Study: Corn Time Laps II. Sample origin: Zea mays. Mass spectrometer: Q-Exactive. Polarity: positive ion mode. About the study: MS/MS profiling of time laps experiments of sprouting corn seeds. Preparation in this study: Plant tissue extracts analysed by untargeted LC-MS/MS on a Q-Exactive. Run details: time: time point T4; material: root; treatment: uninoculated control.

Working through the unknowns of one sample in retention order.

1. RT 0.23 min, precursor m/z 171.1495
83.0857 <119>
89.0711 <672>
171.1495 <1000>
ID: C9H19N2O+; most likely C9H18N2O as [M+H]+. No structure assigned.
Peaks:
  171.1495: C9H19N2O+ (precursor)
  89.0711: C3H9N2O+
  83.0857: C6H11+
Candidates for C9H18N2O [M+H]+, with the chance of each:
  2-amino-N-cyclohexylpropanamide, CC(N)C(=O)NC1CCCCC1, p=0.04
  2-(methylamino)-N-(1-methylcyclopentyl)acetamide, CNCC(=O)NC1(C)CCCC1, p=0.04
  1-Cyclohexyl-3-ethylurea, CCNC(=O)NC1CCCCC1, p=0.04
  other, p=0.88

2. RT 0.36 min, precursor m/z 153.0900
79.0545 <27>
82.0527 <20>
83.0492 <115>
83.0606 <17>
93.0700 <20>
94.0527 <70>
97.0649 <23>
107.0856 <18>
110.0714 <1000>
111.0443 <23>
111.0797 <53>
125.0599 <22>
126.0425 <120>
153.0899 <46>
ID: C9H13O2+; most likely C9H12O2 as [M+H]+. No structure assigned.

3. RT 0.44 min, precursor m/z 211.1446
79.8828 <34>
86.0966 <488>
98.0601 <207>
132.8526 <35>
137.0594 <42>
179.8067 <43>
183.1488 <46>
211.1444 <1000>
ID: [M+H]+ of C11H18N2O2; a weak lead is Cyclo(proline-leucine), CC(C)CC1NC(=O)C2CCCN2C1=O or something close to it. Class: Carboxylic acids and derivatives.
Peaks:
  211.1444: C11H19N2O2+ (precursor)
  183.1488: C10H19N2O+
  137.0594: C8H9O2+
  98.0601: C5H8NO+
  86.0966: C5H12N+
Candidates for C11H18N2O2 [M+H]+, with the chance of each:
  Cyclo(proline-leucine), CC(C)CC1NC(=O)C2CCCN2C1=O, p=0.42
  other, p=0.58

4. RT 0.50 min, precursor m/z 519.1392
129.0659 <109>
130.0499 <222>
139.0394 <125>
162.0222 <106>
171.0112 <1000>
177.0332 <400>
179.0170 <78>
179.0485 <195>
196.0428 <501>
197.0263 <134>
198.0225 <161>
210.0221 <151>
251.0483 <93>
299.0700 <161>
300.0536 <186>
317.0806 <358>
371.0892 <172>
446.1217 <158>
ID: C19H27N4O11S+; most likely C19H26N4O11S as [M+H]+. No structure assigned.
Peaks:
  446.1217: C17H24N3O9S+
  317.0806: C12H17N2O6S+
  300.0536: C12H14NO6S+
  299.0700: C12H15N2O5S+
  210.0221: C9H8NO3S+
  198.0225: C8H8NO3S+
  197.0263: C9H9O3S+
  196.0428: C9H10NO2S+
  179.0170: C9H7O2S+
  171.0112: C7H7O3S+
  162.0222: C5H8NO3S+
  139.0394: C7H7O3+
  130.0499: C5H8NO3+
  129.0659: C5H9N2O2+

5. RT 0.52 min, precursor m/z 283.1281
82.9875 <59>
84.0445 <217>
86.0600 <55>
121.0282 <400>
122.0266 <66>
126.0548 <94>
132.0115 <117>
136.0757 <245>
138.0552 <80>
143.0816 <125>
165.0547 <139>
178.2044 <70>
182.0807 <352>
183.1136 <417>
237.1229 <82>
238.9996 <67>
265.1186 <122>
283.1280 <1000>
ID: C13H19N2O5+; most likely C13H18N2O5 as [M+H]+. No structure assigned. Class: Carboxylic acids and derivatives.
Peaks:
  283.1280: C13H19N2O5+ (precursor)
  265.1186: C13H17N2O4+
  237.1229: C12H17N2O3+
  183.1136: C9H15N2O2+
  182.0807: C9H12NO3+
  165.0547: C9H9O3+
  143.0816: C6H11N2O2+
  138.0552: C7H8NO2+
  136.0757: C8H10NO+
  126.0548: C6H8NO2+
  121.0282: C7H5O2+
  86.0600: C4H8NO+
  84.0445: C4H6NO+
Candidates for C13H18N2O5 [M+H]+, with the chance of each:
  Thr-Tyr, CC(O)C(N)C(=O)NC(Cc1ccc(O)cc1)C(=O)O, p=0.16
  NC(CCO)C(=O)NC(Cc1ccc(O)cc1)C(=O)O (in silico), p=0.09
  other, p=0.75

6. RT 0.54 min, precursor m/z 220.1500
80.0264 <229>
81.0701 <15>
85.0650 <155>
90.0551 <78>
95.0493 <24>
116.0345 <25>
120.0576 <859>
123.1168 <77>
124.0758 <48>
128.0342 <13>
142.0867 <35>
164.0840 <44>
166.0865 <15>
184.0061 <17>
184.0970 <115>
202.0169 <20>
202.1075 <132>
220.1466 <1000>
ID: No annotation.

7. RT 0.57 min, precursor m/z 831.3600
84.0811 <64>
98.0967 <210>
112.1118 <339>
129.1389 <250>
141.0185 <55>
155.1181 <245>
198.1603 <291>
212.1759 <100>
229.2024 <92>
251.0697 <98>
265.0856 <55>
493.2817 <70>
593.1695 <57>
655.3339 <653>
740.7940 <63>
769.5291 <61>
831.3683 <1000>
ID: Fragments with one fitting formula: 129.1389 C7H17N2+, 112.1118 C7H14N+, 98.0967 C6H12N+, 84.0811 C5H10N+.

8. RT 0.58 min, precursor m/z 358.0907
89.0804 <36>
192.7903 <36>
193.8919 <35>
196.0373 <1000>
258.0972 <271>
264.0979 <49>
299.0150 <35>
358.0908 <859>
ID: Losses from the precursor: C6H10O5 to 196.0373. Candidate ion formulas, none certain: C11H21NO10P+ (68% of fragment height); C16H17NNaO7+ (77% of fragment height).

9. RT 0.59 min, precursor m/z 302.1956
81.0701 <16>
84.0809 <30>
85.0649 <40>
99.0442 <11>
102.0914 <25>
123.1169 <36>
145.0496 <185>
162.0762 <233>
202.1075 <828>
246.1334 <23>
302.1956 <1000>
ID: [M+H]+ of C15H27NO5, probably CC1(C)CC(O)CC(C)(C)N1CCOC(=O)CCC(=O)O.
Peaks:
  302.1956: C15H28NO5+ (precursor)
  202.1075: C9H16NO4+
  162.0762: C6H12NO4+
  145.0496: C6H9O4+ from *CCOC(=O)CCC(=O)O
  123.1169: C9H15+
  85.0649: C5H9O+
Candidates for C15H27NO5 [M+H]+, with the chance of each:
  CC1(C)CC(O)CC(C)(C)N1CCOC(=O)CCC(=O)O, p=0.73
  other, p=0.27

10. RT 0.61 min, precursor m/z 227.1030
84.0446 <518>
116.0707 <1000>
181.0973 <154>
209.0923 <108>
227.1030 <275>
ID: [M+H]+ of C10H14N2O4; a weak lead is PyroGlu-Pro, O=C1CCC(C(=O)N2CCCC2C(=O)O)N1 or something close to it.
Peaks:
  227.1030: C10H15N2O4+ (precursor)
  209.0923: C10H13N2O3+
  181.0973: C9H13N2O2+
  116.0707: C5H10NO2+
  84.0446: C4H6NO+
Candidates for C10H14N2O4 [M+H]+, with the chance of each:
  PyroGlu-Pro, O=C1CCC(C(=O)N2CCCC2C(=O)O)N1, p=0.53
  CC1=NC(C(=O)N2CCCC2C(=O)O)CO1, p=0.05
  Cyclo(Pro-Glu), O=C(O)CCC1NC(=O)C2CCCN2C1=O, p=0.03
  other, p=0.39

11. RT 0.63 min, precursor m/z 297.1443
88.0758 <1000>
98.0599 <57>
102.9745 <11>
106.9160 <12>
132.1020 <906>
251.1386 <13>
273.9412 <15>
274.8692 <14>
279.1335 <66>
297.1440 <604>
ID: C14H21N2O5+; most likely C14H20N2O5 as [M+H]+. No structure assigned. This scan alone may not settle the call.
Peaks:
  297.1440: C14H21N2O5+ (precursor)
  279.1335: C14H19N2O4+
  132.1020: C6H14NO2+
  98.0599: C5H8NO+
  88.0758: C4H10NO+
Candidates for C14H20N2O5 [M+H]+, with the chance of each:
  COCCN(CCO)CC(=O)Nc1ccc2c(c1)OCO2, p=0.10
  CC(NC(=O)c1ccco1)C(=O)N1CC(CO)OCC1C, p=0.03
  other, p=0.87

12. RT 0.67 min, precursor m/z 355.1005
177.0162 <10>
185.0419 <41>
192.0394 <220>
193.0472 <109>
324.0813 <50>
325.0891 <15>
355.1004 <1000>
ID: [M+Na]+ of C14H20O9; a weak lead is Leonuriside A, COc1cc(O)cc(OC)c1OC1OC(CO)C(O)C(O)C1O or something close to it. Class: Organooxygen compounds.
Peaks:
  355.1004: C14H20NaO9+ (precursor)
  325.0891: C13H18NaO8+
  324.0813: C13H17NaO8+•
  193.0472: C8H10NaO4+
  192.0394: C8H9NaO4+•
  185.0419: C6H10NaO5+
  177.0162: C7H6NaO4+
Candidates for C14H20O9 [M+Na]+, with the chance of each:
  Leonuriside A, COc1cc(O)cc(OC)c1OC1OC(CO)C(O)C(O)C1O, p=0.32
  Koaburaside, COc1cc(OC2OC(CO)C(O)C(O)C2O)cc(OC)c1O, p=0.16
  other, p=0.52

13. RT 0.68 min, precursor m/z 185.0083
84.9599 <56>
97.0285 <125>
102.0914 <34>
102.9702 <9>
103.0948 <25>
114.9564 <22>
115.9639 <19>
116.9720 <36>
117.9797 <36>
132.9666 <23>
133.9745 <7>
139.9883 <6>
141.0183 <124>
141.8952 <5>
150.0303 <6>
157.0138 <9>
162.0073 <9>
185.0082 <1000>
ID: [M+H]+ of C7H4O6, probably Chelidonic acid, O=C(O)c1cc(=O)cc(C(=O)O)o1.

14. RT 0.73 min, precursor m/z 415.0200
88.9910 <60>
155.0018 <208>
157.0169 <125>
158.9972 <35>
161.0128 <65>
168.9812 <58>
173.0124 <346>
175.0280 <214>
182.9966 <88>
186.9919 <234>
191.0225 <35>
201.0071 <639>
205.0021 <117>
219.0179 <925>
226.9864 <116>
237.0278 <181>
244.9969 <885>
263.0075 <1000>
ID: Likely metal adduct ion.

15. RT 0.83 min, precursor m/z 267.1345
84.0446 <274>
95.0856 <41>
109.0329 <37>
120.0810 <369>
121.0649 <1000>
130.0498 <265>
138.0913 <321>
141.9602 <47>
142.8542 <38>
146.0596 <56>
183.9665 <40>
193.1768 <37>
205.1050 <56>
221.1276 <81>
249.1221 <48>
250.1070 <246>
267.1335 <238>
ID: [M+H]+ of C13H18N2O4; best candidate, uncertain: gamma-glutamyltyramine, NC(CCC(=O)NCCc1ccc(O)cc1)C(=O)O. Class: Carboxylic acids and derivatives.
Peaks:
  267.1335: C13H19N2O4+ (precursor)
  250.1070: C13H16NO4+
  249.1221: C13H17N2O3+
  221.1276: C12H17N2O2+
  146.0596: C9H8NO+
  138.0913: C8H12NO+
  130.0498: C5H8NO3+
  121.0649: C8H9O+
  120.0810: C8H10N+
  95.0856: C7H11+
  84.0446: C4H6NO+
Candidates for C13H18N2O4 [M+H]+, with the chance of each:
  gamma-glutamyltyramine, NC(CCC(=O)NCCc1ccc(O)cc1)C(=O)O, p=0.70
  NC(=O)CCC(NCCc1ccc(O)cc1)C(=O)O, p=0.03
  other, p=0.27

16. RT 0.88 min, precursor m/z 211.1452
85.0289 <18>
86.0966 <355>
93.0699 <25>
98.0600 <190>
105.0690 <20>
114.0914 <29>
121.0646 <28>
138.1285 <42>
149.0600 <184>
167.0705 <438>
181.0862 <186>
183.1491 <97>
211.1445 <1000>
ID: The ion is C11H19N2O2+.

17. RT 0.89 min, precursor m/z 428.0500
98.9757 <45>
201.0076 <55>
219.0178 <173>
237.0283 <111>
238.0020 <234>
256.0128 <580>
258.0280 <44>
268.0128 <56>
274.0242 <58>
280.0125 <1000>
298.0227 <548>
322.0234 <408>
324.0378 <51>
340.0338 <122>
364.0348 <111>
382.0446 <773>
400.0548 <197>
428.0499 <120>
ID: Likely metal adduct ion.

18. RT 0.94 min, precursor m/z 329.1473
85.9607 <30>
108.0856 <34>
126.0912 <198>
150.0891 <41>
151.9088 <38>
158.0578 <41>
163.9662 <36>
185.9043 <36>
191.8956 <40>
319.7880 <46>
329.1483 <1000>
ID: Best ion formula, uncertain: C16H22N2NaO4+.
Peaks:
  329.1483: C16H22N2NaO4+ (precursor)
  158.0578: C8H9NNaO+
  150.0891: C7H13NNaO+
  126.0912: C7H12NO+
Candidates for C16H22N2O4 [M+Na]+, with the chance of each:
  O=C(O)C1C2C=CC(C2)C1C(=O)NCCCN1CCCC1=O, p=0.11
  other, p=0.89

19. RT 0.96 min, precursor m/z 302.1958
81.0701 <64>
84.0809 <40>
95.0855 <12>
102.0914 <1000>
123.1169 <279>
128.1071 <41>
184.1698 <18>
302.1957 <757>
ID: [M+H]+ of C15H27NO5; best candidate, uncertain: CC1(C)CC(OC(=O)CCC(=O)O)CC(C)(C)N1CCO.
Peaks:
  302.1957: C15H28NO5+ (precursor)
  128.1071: C7H14NO+
  123.1169: C9H15+
  102.0914: C5H12NO+
  84.0809: C5H10N+
  81.0701: C6H9+
Candidates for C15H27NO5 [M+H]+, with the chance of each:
  CC1(C)CC(OC(=O)CCC(=O)O)CC(C)(C)N1CCO, p=0.66
  CC1(C)CC(O)CC(C)(C)N1CCOC(=O)CCC(=O)O, p=0.05
  CCON1C(C)(C)CC(OC(=O)CCC(=O)O)CC1(C)C, p=0.04
  CC(O)N1C(C)(C)CC(OC(=O)CCC(=O)O)CC1(C)C, p=0.03
  other, p=0.22

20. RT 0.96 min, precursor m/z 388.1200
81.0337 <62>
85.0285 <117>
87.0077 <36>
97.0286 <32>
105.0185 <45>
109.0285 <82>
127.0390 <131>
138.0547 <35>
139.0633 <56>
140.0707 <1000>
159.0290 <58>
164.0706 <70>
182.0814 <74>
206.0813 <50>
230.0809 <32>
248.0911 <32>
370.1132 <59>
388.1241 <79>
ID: Fragments with one fitting formula: 85.0285 C4H5O2+, 81.0337 C5H5O+. Candidate ion formulas, none certain: C23H18NO5+ (92% of fragment height); C14H23NNaO10+ (97% of fragment height); C20H22NO5S+ (97% of fragment height).

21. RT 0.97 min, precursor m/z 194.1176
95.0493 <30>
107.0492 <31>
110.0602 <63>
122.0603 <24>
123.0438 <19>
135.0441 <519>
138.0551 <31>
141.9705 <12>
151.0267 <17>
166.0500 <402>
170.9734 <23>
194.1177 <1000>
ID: [M+H]+ of C11H15NO2, probably 2-phenyl-2-(propylamino)acetic acid, CCCNC(C(=O)O)c1ccccc1.
Peaks:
  194.1177: C11H16NO2+ (precursor)
  138.0551: C7H8NO2+
  135.0441: C8H7O2+ from *C(C(=O)O)c1ccccc1
  122.0603: C7H8NO+
  110.0602: C6H8NO+
  107.0492: C7H7O+
  95.0493: C6H7O+
Candidates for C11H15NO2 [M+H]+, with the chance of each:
  2-phenyl-2-(propylamino)acetic acid, CCCNC(C(=O)O)c1ccccc1, p=0.82
  other, p=0.18

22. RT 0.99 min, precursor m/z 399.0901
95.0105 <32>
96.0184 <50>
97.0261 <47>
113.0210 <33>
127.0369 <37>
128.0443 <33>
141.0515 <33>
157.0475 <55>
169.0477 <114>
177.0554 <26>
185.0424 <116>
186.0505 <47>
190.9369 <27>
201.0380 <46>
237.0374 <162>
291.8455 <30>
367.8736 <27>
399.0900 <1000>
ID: C15H20NaO11+; most likely C15H20O11 as [M+Na]+. No structure assigned.
Peaks:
  399.0900: C15H20NaO11+ (precursor)
  237.0374: C9H10NaO6+
  201.0380: C6H10NaO6+
  185.0424: C6H10NaO5+
  177.0554: C10H9O3+
  169.0477: C6H10NaO4+
  157.0475: C5H10NaO4+
  141.0515: C5H10NaO3+
  127.0369: C4H8NaO3+
  113.0210: C3H6NaO3+
  97.0261: C3H6NaO2+
  95.0105: C3H4NaO2+

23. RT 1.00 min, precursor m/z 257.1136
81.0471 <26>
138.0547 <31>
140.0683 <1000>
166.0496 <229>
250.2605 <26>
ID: Best ion formula, uncertain: C11H17N2O5+. Much of the strong signal is not assigned to this ion.

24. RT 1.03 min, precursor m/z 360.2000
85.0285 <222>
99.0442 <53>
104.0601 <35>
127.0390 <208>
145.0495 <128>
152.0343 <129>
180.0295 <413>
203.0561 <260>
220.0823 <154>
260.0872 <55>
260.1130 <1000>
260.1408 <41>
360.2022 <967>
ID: Best ion formula, uncertain: C17H30NO7+.
Peaks:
  360.2022: C17H30NO7+ (precursor)
  260.1130: C11H18NO6+
  220.0823: C8H14NO6+
  203.0561: C8H11O6+
  180.0295: C8H6NO4+
  152.0343: C7H6NO3+
  145.0495: C6H9O4+
  127.0390: C6H7O3+
  99.0442: C5H7O2+
  85.0285: C4H5O2+

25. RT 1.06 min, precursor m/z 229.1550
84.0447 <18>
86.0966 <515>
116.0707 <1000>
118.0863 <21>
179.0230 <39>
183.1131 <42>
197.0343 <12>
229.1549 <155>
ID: [M+H]+ of C11H20N2O3; a weak lead is H-Ile-Pro-OH, CCC(C)C(N)C(=O)N1CCCC1C(=O)O or something close to it.
Peaks:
  229.1549: C11H21N2O3+ (precursor)
  183.1131: C9H15N2O2+
  116.0707: C5H10NO2+
  86.0966: C5H12N+
Candidates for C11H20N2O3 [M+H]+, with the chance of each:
  H-Ile-Pro-OH, CCC(C)C(N)C(=O)N1CCCC1C(=O)O, p=0.18
  Leucylproline, CC(C)CC(N)C(=O)N1CCCC1C(=O)O, p=0.14
  other, p=0.68
